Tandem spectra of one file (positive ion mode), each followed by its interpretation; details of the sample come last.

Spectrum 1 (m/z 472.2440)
124.076	0.05 C7H10NO+
168.066	0.06 C8H10NO3+
180.102	1.00 C10H14NO2+
181.106	0.05
303.170	0.27 C17H23N2O3+
304.173	0.03
347.160	0.26 C18H23N2O5+
472.242	0.03 precursor
Assignment: Ion formula probably C25H34N3O6+. Another ion of the same compound would help confirm this. Estimated probability 0.59. RT = 3.8 min

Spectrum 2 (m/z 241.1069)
56.965	0.06
81.071	0.08 C6H9+
93.070	0.05 C7H9+
95.087	0.06 C7H11+
102.110	0.05
105.071	0.05 C8H9+
109.101	0.07 C8H13+
121.065	0.26 C8H9O+
128.070	0.07
133.065	0.13 C9H9O+
135.080	0.19 C9H11O+
145.101	0.07 C11H13+ (loss of CH4O5)
147.070	0.05
147.080	0.24 C10H11O+ (loss of C2H6O4)
181.086	1.00 C10H13O3+ (loss of C2H4O2)
185.097	0.11
239.012	0.06
Assignment: Likely formula C12H16O5 ([M+H]+, ion C12H17O5+). Estimated probability 0.88. RT = 3.8 min

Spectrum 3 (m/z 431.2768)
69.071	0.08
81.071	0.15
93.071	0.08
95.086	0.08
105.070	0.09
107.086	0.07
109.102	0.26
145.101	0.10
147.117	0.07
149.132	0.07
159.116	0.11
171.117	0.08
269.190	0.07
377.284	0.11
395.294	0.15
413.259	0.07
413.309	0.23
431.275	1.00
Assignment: By mass alone: 171.117 C13H15+, 147.117 C11H15+, 145.101 C11H13+, 109.102 C8H13+, 107.086 C8H11+, 105.070 C8H9+, 95.086 C7H11+. RT = 3.8 min

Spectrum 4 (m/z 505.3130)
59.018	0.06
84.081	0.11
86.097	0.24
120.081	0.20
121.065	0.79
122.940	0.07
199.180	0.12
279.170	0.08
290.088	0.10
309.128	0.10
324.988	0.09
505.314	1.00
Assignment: By mass alone: 121.065 C8H9O+, 120.081 C8H10N+, 86.097 C5H12N+, 84.081 C5H10N+. Commonly read as 120.081 (phenylalanine immonium), 86.097 (leucine or isoleucine immonium), though other structures fit. RT = 3.8 min

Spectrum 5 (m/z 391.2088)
81.071	0.14 C6H9+
86.061	0.09
93.070	0.07 C7H9+
104.071	0.29
107.086	0.08 C8H11+
119.086	0.09 C9H11+
126.092	0.06
145.101	0.07 C11H13+
147.117	0.07 C11H15+
149.023	0.06 C8H5O3+
159.117	0.12 C12H15+
161.132	0.10 C12H17+
168.102	0.12
265.190	0.09
354.251	0.07
355.262	0.12
373.198	0.10 C20H30NaO5+ (loss of H2O)
391.208	1.00 precursor
Assignment: Likely formula C20H32O6 ([M+Na]+, ion C20H32NaO6+). This scan alone may not settle the call. Estimated probability 0.88. RT = 3.8 min

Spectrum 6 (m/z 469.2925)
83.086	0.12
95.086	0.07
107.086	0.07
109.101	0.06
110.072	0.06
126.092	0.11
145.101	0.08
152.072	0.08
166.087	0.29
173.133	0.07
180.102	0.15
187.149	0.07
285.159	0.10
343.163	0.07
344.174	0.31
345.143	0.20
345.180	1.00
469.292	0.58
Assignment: The ion is C27H42NaO5+. Another ion of the same compound would help confirm this. Much of the strong signal is not assigned to this ion. RT = 3.9 min

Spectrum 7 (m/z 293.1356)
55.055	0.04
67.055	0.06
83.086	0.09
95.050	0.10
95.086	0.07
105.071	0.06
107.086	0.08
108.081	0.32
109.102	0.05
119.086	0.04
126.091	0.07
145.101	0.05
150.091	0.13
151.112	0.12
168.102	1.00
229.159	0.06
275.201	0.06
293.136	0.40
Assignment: Likely formula C14H22O5 ([M+Na]+, ion C14H22NaO5+). Much of the strong signal is not assigned to this ion. RT = 3.9 min

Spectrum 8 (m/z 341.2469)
81.071	0.09 C6H9+
93.071	0.06 C7H9+
105.070	0.10 C8H9+
107.086	0.09 C8H11+
109.102	0.07 C8H13+
119.085	0.10 C9H11+
133.101	0.11 C10H13+
135.117	0.07 C10H15+
145.102	0.07 C11H13+
147.117	0.09 C11H15+
159.117	0.13 C12H15+
161.133	0.09 C12H17+
171.117	0.09 C13H15+
185.133	0.06 C14H17+
213.164	0.17 C16H21+
281.226	0.10
323.236	0.11
341.248	1.00 precursor
Assignment: [M+H-2H2O]+ of C23H36O4; best candidate, uncertain: Nor-3k, 7a-COOH, CC(CC(=O)O)C1CCC2C3C(O)CC4CC(=O)CCC4(C)C3CCC12C. Estimated probability 0.52. RT = 3.9 min.
Candidates for C23H36O4 [M+H-2H2O]+, with the chance of each: 52% Nor-3k, 7a-COOH, CC(CC(=O)O)C1CCC2C3C(O)CC4CC(=O)CCC4(C)C3CCC12C | 11% CC(CC(=O)O)C1CCC2C3CC(O)C4CC(=O)CCC4(C)C3CCC12C | 7% CC(CC(=O)O)C1CCC2C3CCC4CC(=O)CCC4(C)C3CC(O)C12C (in silico) | 30% other

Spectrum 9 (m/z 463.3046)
50.028	0.26
81.071	0.33 C6H9+
87.957	0.32
95.086	0.55 C7H11+
101.060	0.34 C5H9O2+
107.086	0.38 C8H11+
109.101	0.50 C8H13+
114.850	0.33
126.092	0.36
127.076	0.68 C7H11O2+
173.081	0.69 C8H13O4+
173.097	0.34 C12H13O+
281.227	1.00 C21H29+
299.238	0.41 C21H31O+
409.274	0.48 C27H37O3+ (loss of 3 H2O)
427.283	0.88
Assignment: Ion formula probably C27H43O6+. Estimated probability 0.72. RT = 3.9 min.
Candidates for C27H42O6 [M+H]+, with the chance of each: 19% 3-dehydroecdysone, CC(C(O)CCC(C)(C)O)C1CCC2(O)C3=CC(=O)C4CC(=O)C(O)CC4(C)C3CCC12C | 8% CC(C)=CCC(O)C(C)(O)C1CCC2(O)C3=CC(=O)C4CC(O)C(O)CC4(C)C3CCC12C | 3% Lucidenic acid M, CC(CCC(=O)O)C1CC(O)C2(C)C3=C(C(=O)CC12C)C1(C)CCC(O)C(C)(C)C1CC3O | 70% other

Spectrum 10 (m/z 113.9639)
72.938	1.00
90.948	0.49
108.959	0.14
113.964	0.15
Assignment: Likely iron adduct ion: FeC2H4NO+. Estimated probability 0.97. RT = 3.9 min

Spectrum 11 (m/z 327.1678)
81.071	0.03 C6H9+
93.070	0.02 C7H9+
105.070	0.02 C8H9+
107.086	0.02 C8H11+
119.086	0.03 C9H11+
121.101	0.02 C9H13+
145.101	0.02 C11H13+
147.065	0.03
147.117	0.02 C11H15+
159.117	0.04 C12H15+
161.132	0.03 C12H17+
171.117	0.02 C13H15+
202.084	0.45 C10H13NNaO2+
203.089	0.03
253.195	0.09
255.211	0.02
309.221	0.03
327.168	1.00 precursor
Assignment: Ion formula probably C17H24N2NaO3+. This scan alone may not settle the call. Estimated probability 0.79. RT = 3.9 min

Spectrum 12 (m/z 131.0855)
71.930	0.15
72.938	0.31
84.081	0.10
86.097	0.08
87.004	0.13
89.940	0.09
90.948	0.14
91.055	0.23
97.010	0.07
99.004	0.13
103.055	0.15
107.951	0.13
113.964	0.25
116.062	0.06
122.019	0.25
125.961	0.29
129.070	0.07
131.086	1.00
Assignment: Mass differences fit C2H4 to 103.055. By mass alone: 129.070 C10H9+, 103.055 C8H7+, 91.055 C7H7+. Commonly read as 91.055 (benzyl or tropylium), though other structures fit. RT = 3.9 min

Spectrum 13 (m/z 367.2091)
81.071	0.20 C6H9+
93.070	0.15 C7H9+
95.086	0.22 C7H11+
105.070	0.15 C8H9+
107.086	0.14 C8H11+
145.101	0.20 C11H13+
155.086	0.15 C12H11+
157.101	0.23 C12H13+
183.117	0.17 C14H15+
209.132	0.31 C16H17+
211.148	0.15 C16H19+
225.164	0.15 C17H21+
227.143	0.17 C16H19O+
241.158	0.15
311.200	0.18
323.236	0.19
333.222	0.42
351.232	1.00
Assignment: Ion formula probably C18H32NaO6+. This scan alone may not settle the call. Estimated probability 0.68. RT = 4.0 min

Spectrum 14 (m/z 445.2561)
75.027	0.03
81.070	0.02 C6H9+
95.086	0.04 C7H11+
109.101	0.04 C8H13+
121.101	0.03 C9H13+
140.068	0.05
145.101	0.04 C11H13+
147.116	0.03 C11H15+
161.133	0.02 C12H17+
171.117	0.03 C13H15+
202.083	0.03
209.132	0.02 C16H17+
403.246	0.10 C22H36NaO5+ (loss of C2H2O)
404.248	0.07
426.232	0.03
427.232	0.03
427.283	0.03
445.254	1.00 precursor
Assignment: Likely formula C24H38O6 ([M+Na]+, ion C24H38NaO6+). Estimated probability 0.89. RT = 4.0 min.
Candidates for C24H38O6 [M+Na]+, with the chance of each: 10% CC(C=CC(=O)O)C1CCC2C3C(O)C(O)C4CC(O)CCC4(C)C3CC(O)C12C | 8% CC(CCC(=O)O)C1CCC2C3C(O)CC4CC(O)CCC4(C)C3CC(=O)OC12C | 4% CC(CO)C1C(O)CC2C3CCC4C(C)(C)OC5CC(=O)OC54CC3(O)CCC21C | 78% other

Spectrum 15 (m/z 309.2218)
81.070	0.07 C6H9+
95.086	0.05 C7H11+
105.070	0.05 C8H9+
107.086	0.04 C8H11+
145.101	0.04 C11H13+
147.117	0.05 C11H15+
157.101	0.04 C12H13+
159.117	0.06 C12H15+
185.132	0.06 C14H17+
199.148	0.04 C15H19+
211.148	0.05 C16H19+ (loss of C6H10O)
235.149	0.05 C18H19+ (loss of C4H10O)
251.179	0.13 C19H23+ (loss of C3H6O)
253.196	0.07 C19H25+ (loss of C3H4O)
281.227	0.16 C21H29+ (loss of CO)
290.210	0.08
291.213	0.17
309.222	1.00 precursor
Assignment: The ion is C22H29O+. Estimated probability 0.97. RT = 4.0 min

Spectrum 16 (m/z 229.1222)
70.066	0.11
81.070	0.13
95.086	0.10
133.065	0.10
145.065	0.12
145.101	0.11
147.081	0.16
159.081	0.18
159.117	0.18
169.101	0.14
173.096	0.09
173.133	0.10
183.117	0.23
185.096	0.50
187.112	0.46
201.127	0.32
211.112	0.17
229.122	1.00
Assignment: Mass differences fit H2O to 211.112, CO to 201.127, C2H2O to 187.112, CH2O2 to 183.117. By mass alone: 173.133 C13H17+, 169.101 C13H13+, 159.117 C12H15+, 145.101 C11H13+, 95.086 C7H11+, 81.070 C6H9+. RT = 4.0 min

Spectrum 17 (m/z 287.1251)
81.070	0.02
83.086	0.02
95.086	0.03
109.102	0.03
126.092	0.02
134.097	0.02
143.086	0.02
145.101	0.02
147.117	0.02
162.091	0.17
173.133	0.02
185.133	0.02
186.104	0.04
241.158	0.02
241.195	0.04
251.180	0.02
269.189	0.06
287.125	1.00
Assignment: Likely formula C15H20O4 ([M+Na]+, ion C15H20NaO4+). RT = 4.0 min

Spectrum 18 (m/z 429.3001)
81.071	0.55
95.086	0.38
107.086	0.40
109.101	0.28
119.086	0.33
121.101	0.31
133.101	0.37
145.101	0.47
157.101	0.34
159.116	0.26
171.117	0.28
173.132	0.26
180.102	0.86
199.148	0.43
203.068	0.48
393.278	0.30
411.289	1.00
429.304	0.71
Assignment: By mass alone: 173.132 C13H17+, 171.117 C13H15+, 157.101 C12H13+, 145.101 C11H13+, 133.101 C10H13+, 121.101 C9H13+, 119.086 C9H11+, 109.101 C8H13+, 107.086 C8H11+, 95.086 C7H11+. RT = 4.0 min

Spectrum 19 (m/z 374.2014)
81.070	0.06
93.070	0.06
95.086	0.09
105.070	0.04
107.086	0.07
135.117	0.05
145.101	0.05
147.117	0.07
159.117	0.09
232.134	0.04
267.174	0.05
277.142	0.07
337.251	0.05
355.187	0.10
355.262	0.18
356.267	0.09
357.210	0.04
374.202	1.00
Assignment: By mass alone: 159.117 C12H15+, 147.117 C11H15+, 145.101 C11H13+, 135.117 C10H15+, 107.086 C8H11+, 105.070 C8H9+, 95.086 C7H11+, 93.070 C7H9+, 81.070 C6H9+. RT = 4.0 min

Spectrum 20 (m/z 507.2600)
83.086	0.10 C6H11+
126.091	0.07 C7H12NO+
154.065	0.31 C11H8N+
171.092	1.00 C11H11N2+
172.095	0.07
178.086	0.06 C10H12NO2+
180.102	0.32 C10H14NO2+
203.081	0.16 C11H11N2O2+
215.081	0.16 C12H11N2O2+
235.123	0.18 C16H15N2+
243.970	0.06
307.143	0.08
308.152	0.16 C19H20N2O2+•
309.159	0.28
310.162	0.05
382.176	0.18 C21H24N3O4+
434.246	0.07
507.256	0.12 precursor
Assignment: Ion formula probably C28H35N4O5+. Estimated probability 0.54. RT = 4.0 min

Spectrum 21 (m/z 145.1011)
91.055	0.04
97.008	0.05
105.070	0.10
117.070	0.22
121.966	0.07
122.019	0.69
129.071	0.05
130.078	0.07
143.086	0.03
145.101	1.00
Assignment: The ion is C11H13+. RT = 4.0 min

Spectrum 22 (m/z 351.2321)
81.071	0.11 C6H9+
95.086	0.17 C7H11+
107.086	0.13 C8H11+
119.086	0.12 C9H11+
183.117	0.12 C14H15+
209.133	0.96 C16H17+
223.149	0.22 C17H19+
227.143	0.36 C16H19O+
251.180	0.11 C19H23+
257.190	0.13 C18H25O+ (loss of C6H6O)
269.190	0.21 C19H25O+ (loss of C5H6O)
285.185	0.12 C19H25O2+ (loss of C5H6)
287.201	0.17 C19H27O2+ (loss of C5H4)
303.195	0.26
309.185	0.12 C21H25O2+ (loss of C3H6)
315.207	0.19
333.220	0.63
351.231	1.00 precursor
Assignment: Ion formula probably C24H31O2+. Estimated probability 0.73. RT = 4.0 min

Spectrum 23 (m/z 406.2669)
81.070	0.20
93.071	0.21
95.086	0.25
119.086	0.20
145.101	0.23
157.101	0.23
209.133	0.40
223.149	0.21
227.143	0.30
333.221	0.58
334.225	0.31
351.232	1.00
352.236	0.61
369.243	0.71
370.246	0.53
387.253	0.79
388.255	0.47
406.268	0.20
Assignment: Likely formula C24H36O5 ([M+H]+, ion C24H37O5+). Likely class: Steroids and steroid derivatives. What was isolated is the M+1 isotope of that ion. Estimated probability 0.75. RT = 4.0 min

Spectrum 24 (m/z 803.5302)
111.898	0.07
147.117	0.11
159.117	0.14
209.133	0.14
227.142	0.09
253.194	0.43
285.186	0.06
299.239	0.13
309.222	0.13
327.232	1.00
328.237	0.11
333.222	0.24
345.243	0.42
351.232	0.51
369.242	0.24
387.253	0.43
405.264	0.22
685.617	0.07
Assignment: By mass alone: 159.117 C12H15+, 147.117 C11H15+. RT = 4.0 min

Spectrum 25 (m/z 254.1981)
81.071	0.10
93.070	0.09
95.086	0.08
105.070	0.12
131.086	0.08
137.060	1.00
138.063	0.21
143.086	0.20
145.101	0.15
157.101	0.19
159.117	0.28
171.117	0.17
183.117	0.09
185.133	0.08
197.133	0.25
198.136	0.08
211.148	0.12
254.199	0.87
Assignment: Ion formula probably C19H25+. What was isolated is the M+1 isotope of that ion. Estimated probability 0.86. RT = 4.0 min

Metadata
Species: Rattus norvegicus
Acquired on: Q Exactive
Study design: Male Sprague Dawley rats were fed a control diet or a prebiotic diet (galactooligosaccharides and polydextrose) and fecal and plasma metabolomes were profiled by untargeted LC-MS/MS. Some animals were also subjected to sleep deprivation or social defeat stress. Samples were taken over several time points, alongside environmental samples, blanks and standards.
Material: feces
Strain: Sprague Dawley
Extract: methanol-water methanol-water (1:1)
Treatment: prebiotic diet (GOS and polydextrose)
Time: time point 2
Latitude and longitude as deposited: 42.06 N, 87.67 W
Method: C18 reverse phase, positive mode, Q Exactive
Dataset: ONR Primary - Stool and Plasma
Tags: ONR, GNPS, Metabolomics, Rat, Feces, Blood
